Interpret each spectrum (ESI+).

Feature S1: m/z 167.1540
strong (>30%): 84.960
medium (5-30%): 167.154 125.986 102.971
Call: Reads as inorganic or metal-containing ion. A better scan would help confirm this. Estimated probability 0.78. The spectrum may be mixed. Elutes at 12.8 min. Collision energy 50.

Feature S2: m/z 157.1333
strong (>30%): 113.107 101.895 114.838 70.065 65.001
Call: Ion C8H17N2O+, likely [M+H]+ of C8H16N2O; structure open. Some main peaks are unassigned, so the spectrum may be mixed. Elutes at 12.8 min. Collision energy 50.

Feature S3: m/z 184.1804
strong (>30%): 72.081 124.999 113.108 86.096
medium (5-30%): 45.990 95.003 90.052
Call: Ion C10H22N3+, likely [M+H]+ of C10H21N3; structure open. A better scan would help confirm this. Estimated probability 0.73. Elutes at 12.9 min. Collision energy 50.
Peak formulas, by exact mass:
- 72.081: C4H10N+
- 86.096: C5H12N+ (C5H10N2 lost)
- 113.108: C6H13N2+ (C4H9N lost)

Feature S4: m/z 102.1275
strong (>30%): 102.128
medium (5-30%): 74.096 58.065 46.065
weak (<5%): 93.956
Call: [M+H]+ of C6H15N, probably Triethylamine, CCN(CC)CC. Estimated probability 0.71. Elutes at 12.9 min. Collision energy 50.
Peak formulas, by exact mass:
- 46.065: C2H8N+ (C4H8 lost)
- 58.065: C3H8N+ (C3H8 lost)
- 74.096: C4H12N+ (C2H4 lost)
- 102.128: precursor
Possible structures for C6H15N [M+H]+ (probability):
- Triethylamine, CCN(CC)CC (0.71)
- none of these (0.29)

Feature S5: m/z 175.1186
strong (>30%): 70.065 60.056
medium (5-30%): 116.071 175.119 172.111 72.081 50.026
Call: [M+H]+ of C6H14N4O2; best candidate, uncertain: Arginine, NC(N)=NCCCC(N)C(=O)O. Estimated probability 0.67. Elutes at 12.9 min. Collision energy 50.
Peak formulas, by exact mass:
- 70.065: C4H8N+
- 72.081: C4H10N+
- 116.071: C5H10NO2+ (CH5N3 lost)
- 175.119: precursor
Possible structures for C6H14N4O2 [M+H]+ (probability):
- Arginine, NC(N)=NCCCC(N)C(=O)O (0.67)
- none of these (0.33)

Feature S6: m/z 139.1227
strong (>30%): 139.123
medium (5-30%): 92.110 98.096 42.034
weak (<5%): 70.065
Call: The ion is C8H15N2+. Estimated probability 0.97. Elutes at 12.9 min. Collision energy 50.
Peak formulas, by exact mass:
- 42.034: C2H4N+ (C6H11N lost)
- 70.065: C4H8N+ (C4H7N lost)
- 98.096: C6H12N+ (C2H3N lost)
- 139.123: precursor

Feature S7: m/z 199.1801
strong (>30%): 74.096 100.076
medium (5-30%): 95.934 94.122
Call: Ion C11H23N2O+, likely [M+H]+ of C11H22N2O; structure open. Estimated probability 0.78. Elutes at 12.9 min. Collision energy 50.
Peak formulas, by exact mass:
- 74.096: C4H12N+
- 100.076: C5H10NO+ (C6H13N lost)
Possible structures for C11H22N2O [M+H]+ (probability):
- 3-cyclohexyl-1,1-diethylurea, CCN(CC)C(=O)NC1CCCCC1 (0.37)
- none of these (0.63)

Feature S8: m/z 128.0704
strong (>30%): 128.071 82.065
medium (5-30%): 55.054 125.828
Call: Ion C6H10NO2+, likely [M+H]+ of C6H9NO2; structure open. Estimated probability 0.86. Elutes at 12.9 min. Collision energy 50.
Peak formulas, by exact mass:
- 55.054: C4H7+ (C2H3NO2 lost)
- 82.065: C5H8N+ (CH2O2 lost)
- 128.071: precursor
Possible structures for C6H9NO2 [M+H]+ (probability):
- 2,3,4,5-tetrahydropyridine-2-carboxylic acid, O=C(O)C1CCCC=N1 (0.28)
- 4-Methylene-proline, C=C1CNC(C(=O)O)C1 (0.11)
- 4-methyl-2,3-dihydro-1H-pyrrole-2-carboxylic acid, CC1=CNC(C(=O)O)C1 (0.09)
- none of these (0.52)

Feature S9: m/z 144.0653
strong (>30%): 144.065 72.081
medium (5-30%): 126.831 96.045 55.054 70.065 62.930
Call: [M+H]+ of C6H9NO3; best candidate, uncertain: Trimethadione, CN1C(=O)OC(C)(C)C1=O. Estimated probability 0.53. The spectrum may be mixed. Elutes at 12.9 min. Collision energy 50.
Peak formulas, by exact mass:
- 55.054: C4H7+ (C2H3NO3 lost)
- 70.065: C4H8N+ (C2H2O3 lost)
- 72.081: C4H10N+ (C2O3 lost)
- 96.045: C5H6NO+ (CH4O2 lost)
- 144.065: precursor
Possible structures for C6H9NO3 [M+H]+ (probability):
- Trimethadione, CN1C(=O)OC(C)(C)C1=O (0.53)
- 3-amino-3,4-dimethyloxolane-2,5-dione, CC1C(=O)OC(=O)C1(C)N (0.05)
- 3a,4,5,6,7,7a-hexahydro-[1,3]dioxolo[4,5-c]pyridin-2-one, O=C1OC2CCNCC2O1 (0.05)
- none of these (0.37)

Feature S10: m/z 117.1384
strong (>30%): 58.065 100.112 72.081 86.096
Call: Ion C6H17N2+, likely [M+H]+ of C6H16N2; structure open. Estimated probability 0.73. Elutes at 12.9 min. Collision energy 50.
Peak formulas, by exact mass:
- 58.065: C3H8N+ (C3H9N lost)
- 72.081: C4H10N+ (C2H7N lost)
- 86.096: C5H12N+ (CH5N lost)
- 100.112: C6H14N+ (NH3 lost)

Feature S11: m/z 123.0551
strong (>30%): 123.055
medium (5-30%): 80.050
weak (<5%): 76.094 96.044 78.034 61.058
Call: Ion C6H7N2O+, likely [M+H]+ of C6H6N2O; structure open. Estimated probability 0.87. Elutes at 12.9 min. Collision energy 50.
Peak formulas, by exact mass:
- 78.034: C5H4N+ (CH3NO lost)
- 80.050: C5H6N+ (HNCO lost)
- 96.044: C5H6NO+ (HCN lost)
- 123.055: precursor
Possible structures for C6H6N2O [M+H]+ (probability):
- Nicotinamide, NC(=O)c1cccnc1 (0.48)
- Isonicotinamide, NC(=O)c1ccncc1 (0.10)
- none of these (0.42)

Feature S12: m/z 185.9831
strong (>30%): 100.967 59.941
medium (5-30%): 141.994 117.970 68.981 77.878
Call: Reads as inorganic or metal-containing ion. Estimated probability 0.80. Elutes at 12.9 min. Collision energy 50.

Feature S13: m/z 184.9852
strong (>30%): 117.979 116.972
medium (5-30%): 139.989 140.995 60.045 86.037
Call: Reads as inorganic or metal-containing ion. Estimated probability 0.80. Elutes at 12.9 min. Collision energy 50.

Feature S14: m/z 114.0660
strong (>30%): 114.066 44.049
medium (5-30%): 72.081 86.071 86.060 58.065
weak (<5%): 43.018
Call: [M+H]+ of C4H7N3O, probably Creatinine, CN1CC(=O)NC1=N. Class: Carboxylic acids and derivatives. Estimated probability 0.87. Elutes at 12.9 min. Collision energy 50.
Peak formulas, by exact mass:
- 43.018: C2H3O+ (C2H5N3 lost)
- 44.049: C2H6N+ (C2H2N2O lost)
- 58.065: C3H8N+ (CN2O lost)
- 86.071: C3H8N3+ (CO lost)
- 114.066: precursor
Possible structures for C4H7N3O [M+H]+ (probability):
- Creatinine, CN1CC(=O)NC1=N (0.87)
- none of these (0.13)

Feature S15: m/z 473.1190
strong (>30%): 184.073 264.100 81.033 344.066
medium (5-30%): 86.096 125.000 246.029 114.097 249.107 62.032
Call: Ion C14H27N4O10P2+, likely [M+H]+ of C14H26N4O10P2; structure open. Estimated probability 0.78. Elutes at 12.9 min. Collision energy 50.
Peak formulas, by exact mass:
- 81.033: C5H5O+
- 86.096: C5H12N+
- 125.000: C2H6O4P+
- 184.073: C5H15NO4P+
- 264.100: C10H19NO5P+
- 344.066: C10H20NO8P2+
Possible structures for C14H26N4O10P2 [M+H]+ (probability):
- C[N+](C)(C)CCOP(=O)(O)OP(=O)([O-])OCC1OC(n2ccc(N)nc2=O)CC1O (0.31)
- none of these (0.69)

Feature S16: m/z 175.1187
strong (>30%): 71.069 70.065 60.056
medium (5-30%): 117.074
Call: The ion is C6H15N4O2+. Estimated probability 1.00. Elutes at 12.9 min. Collision energy 50.
Peak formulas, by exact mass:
- 70.065: C4H8N+

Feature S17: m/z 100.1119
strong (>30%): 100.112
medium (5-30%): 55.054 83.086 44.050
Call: Ion C6H14N+, likely [M+H]+ of C6H13N; structure open. Estimated probability 0.88. Elutes at 12.9 min. Collision energy 50.
Peak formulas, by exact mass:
- 44.050: C2H6N+ (C4H8 lost)
- 55.054: C4H7+ (C2H7N lost)
- 83.086: C6H11+ (NH3 lost)
- 100.112: precursor
Possible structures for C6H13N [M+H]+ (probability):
- Cyclohexylamine, NC1CCCCC1 (0.08)
- CC1CCCCN1 (0.07)
- none of these (0.85)

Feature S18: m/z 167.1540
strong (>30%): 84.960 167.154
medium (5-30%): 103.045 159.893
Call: Best ion formula, uncertain: C10H19N2+. Some main peaks are unassigned, so the spectrum may be mixed. The spectrum may be mixed. Elutes at 12.9 min. Collision energy 50.

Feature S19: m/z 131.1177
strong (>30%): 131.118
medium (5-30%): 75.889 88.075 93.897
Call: Best ion formula, uncertain: C6H15N2O+. Elutes at 12.9 min. Collision energy 50.

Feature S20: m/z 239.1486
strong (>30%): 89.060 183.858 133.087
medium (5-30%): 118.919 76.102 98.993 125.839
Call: [M+H]+ of C10H22O6; best candidate, uncertain: pentaethylene glycol, OCCOCCOCCOCCOCCO. Some main peaks are unassigned, so the spectrum may be mixed. Elutes at 12.9 min. Collision energy 50.

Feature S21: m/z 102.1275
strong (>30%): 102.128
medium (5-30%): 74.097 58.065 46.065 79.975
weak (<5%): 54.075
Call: Ion C6H16N+, likely [M+H]+ of C6H15N; structure open. Class: Organonitrogen compounds. Estimated probability 0.84. Elutes at 12.9 min. Collision energy 50.
Peak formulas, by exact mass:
- 46.065: C2H8N+ (C4H8 lost)
- 58.065: C3H8N+ (C3H8 lost)
- 74.097: C4H12N+ (C2H4 lost)
- 102.128: precursor
Possible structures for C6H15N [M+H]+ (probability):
- Triethylamine, CCN(CC)CC (0.41)
- hexylamine, CCCCCCN (0.26)
- methanidyl(pentan-2-yl)azanium, [CH2-][NH2+]C(C)CCC (0.06)
- none of these (0.27)

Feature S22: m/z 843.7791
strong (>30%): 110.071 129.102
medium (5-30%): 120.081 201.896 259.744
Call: By mass alone: 129.102 C6H13N2O+, 110.071 C5H8N3+. The spectrum may be mixed. Elutes at 13.0 min. Collision energy 50.

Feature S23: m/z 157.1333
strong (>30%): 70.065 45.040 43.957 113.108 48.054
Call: Ion C8H17N2O+, likely [M+H]+ of C8H16N2O; structure open. Some main peaks are unassigned, so the spectrum may be mixed. Elutes at 13.0 min. Collision energy 50.

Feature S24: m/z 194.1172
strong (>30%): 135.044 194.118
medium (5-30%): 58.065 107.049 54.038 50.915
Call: Losses from the precursor: C3H9N to 135.044. By mass alone: 107.049 C7H7O+, 58.065 C3H8N+. Elutes at 13.0 min. Collision energy 50.

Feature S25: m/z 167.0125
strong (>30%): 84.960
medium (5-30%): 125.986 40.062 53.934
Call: Reads as inorganic or metal-containing ion. Estimated probability 0.65. Elutes at 13.0 min. Collision energy 50.

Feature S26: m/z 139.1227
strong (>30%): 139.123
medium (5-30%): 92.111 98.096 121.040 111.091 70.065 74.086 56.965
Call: The ion is C8H15N2+. Elutes at 13.0 min. Collision energy 50.

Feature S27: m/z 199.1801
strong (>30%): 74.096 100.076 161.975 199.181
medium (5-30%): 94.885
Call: Ion C11H23N2O+, likely [M+H]+ of C11H22N2O; structure open. Estimated probability 0.79. Elutes at 13.0 min. Collision energy 50.
Peak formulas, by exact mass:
- 74.096: C4H12N+
- 100.076: C5H10NO+ (C6H13N lost)
- 199.181: precursor
Possible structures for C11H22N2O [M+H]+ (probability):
- 3-cyclohexyl-1,1-diethylurea, CCN(CC)C(=O)NC1CCCCC1 (0.36)
- none of these (0.64)

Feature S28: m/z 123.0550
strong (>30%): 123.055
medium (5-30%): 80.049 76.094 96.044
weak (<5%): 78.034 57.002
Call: Tentatively Nicotinamide, NC(=O)c1cccnc1 or a related isomer (C6H6N2O, [M+H]+). Estimated probability 0.53. Elutes at 13.0 min. Collision energy 50.
Peak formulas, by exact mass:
- 78.034: C5H4N+ (CH3NO lost)
- 80.049: C5H6N+ (HNCO lost)
- 96.044: C5H6NO+ (HCN lost)
- 123.055: precursor
Possible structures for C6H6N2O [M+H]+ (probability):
- Nicotinamide, NC(=O)c1cccnc1 (0.49)
- Isonicotinamide, NC(=O)c1ccncc1 (0.15)
- none of these (0.36)

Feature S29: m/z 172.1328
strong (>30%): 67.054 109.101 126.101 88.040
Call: Ion C9H18NO2+, likely [M+H]+ of C9H17NO2; structure open. Estimated probability 0.74. Elutes at 13.0 min. Collision energy 50.
Peak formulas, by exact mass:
- 67.054: C5H7+
- 88.040: C3H6NO2+ (C6H12 lost)
- 109.101: C8H13+ (CH5NO2 lost)
Possible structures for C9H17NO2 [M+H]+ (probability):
- 1-Amino-4-ethylcyclohexanecarboxylic acid, CCC1CCC(N)(C(=O)O)CC1 (0.29)
- none of these (0.71)

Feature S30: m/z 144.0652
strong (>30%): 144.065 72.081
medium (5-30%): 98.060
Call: Ion C6H10NO3+, likely [M+H]+ of C6H9NO3; structure open. A better scan would help confirm this. Estimated probability 0.82. Elutes at 13.0 min. Collision energy 50.
Peak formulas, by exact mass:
- 72.081: C4H10N+ (C2O3 lost)
- 98.060: C5H8NO+ (CH2O2 lost)
- 144.065: precursor
Possible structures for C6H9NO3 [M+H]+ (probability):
- Trimethadione, CN1C(=O)OC(C)(C)C1=O (0.20)
- none of these (0.80)

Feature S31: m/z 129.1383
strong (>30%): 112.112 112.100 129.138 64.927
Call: The ion is C7H17N2+. A better scan would help confirm this. The spectrum may be mixed. Elutes at 13.0 min. Collision energy 50.

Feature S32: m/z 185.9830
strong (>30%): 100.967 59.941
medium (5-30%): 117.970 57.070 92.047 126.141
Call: Reads as inorganic or metal-containing ion. Estimated probability 0.80. Elutes at 13.0 min. Collision energy 50.

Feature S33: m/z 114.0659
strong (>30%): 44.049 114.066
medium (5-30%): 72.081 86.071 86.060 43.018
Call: [M+H]+ of C4H7N3O, probably Creatinine, CN1CC(=O)NC1=N. Estimated probability 0.87. Elutes at 13.0 min. Collision energy 50.
Peak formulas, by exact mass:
- 43.018: C2H3O+ (C2H5N3 lost)
- 44.049: C2H6N+ (C2H2N2O lost)
- 86.071: C3H8N3+ (CO lost)
- 114.066: precursor
Possible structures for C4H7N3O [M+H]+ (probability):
- Creatinine, CN1CC(=O)NC1=N (0.87)
- none of these (0.13)

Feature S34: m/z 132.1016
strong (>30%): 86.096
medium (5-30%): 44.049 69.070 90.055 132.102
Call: Tentatively Leucine, CC(C)CC(N)C(=O)O or a related isomer (C6H13NO2, [M+H]+). Class: Carboxylic acids and derivatives. Estimated probability 0.54. Elutes at 13.0 min. Collision energy 50.
Peak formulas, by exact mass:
- 44.049: C2H6N+ (C4H8O2 lost)
- 69.070: C5H9+ (CH5NO2 lost)
- 86.096: C5H12N+ (CH2O2 lost)
- 90.055: C3H8NO2+ (C3H6 lost)
- 132.102: precursor
Possible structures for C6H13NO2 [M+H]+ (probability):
- Leucine, CC(C)CC(N)C(=O)O (0.29)
- Isoleucine, CCC(C)C(N)C(=O)O (0.10)
- none of these (0.61)

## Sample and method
Organism: Homo sapiens (uninfected)
Acquired on: Thermo Orbitrap Exploris 240
Dose: 41 µM
Health: uninfected
Material: red blood cells
Time: 12 h
This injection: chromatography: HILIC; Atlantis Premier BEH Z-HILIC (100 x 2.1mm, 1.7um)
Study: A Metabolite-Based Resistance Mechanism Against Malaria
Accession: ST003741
